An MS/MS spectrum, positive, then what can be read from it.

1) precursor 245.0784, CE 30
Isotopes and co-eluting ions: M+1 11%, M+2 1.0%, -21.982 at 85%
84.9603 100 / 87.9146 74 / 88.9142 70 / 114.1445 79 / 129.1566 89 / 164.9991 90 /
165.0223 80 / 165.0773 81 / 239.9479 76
Composition C12H14NaO4+; not identified further. This ion alone may not settle the call. Some main peaks are unassigned, so the spectrum may be mixed. Observed at 6.2 min.

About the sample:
Species: Homo sapiens
Acquired on: Thermo Q Exactive Orbitrap
Time: 24 h
Treatment: normoxia (control)
Material: cultured cells
Method: positive mode, reversed phase
Strain: 5637 bladder cancer cell line
Run details: sample source: 5637 cells
Data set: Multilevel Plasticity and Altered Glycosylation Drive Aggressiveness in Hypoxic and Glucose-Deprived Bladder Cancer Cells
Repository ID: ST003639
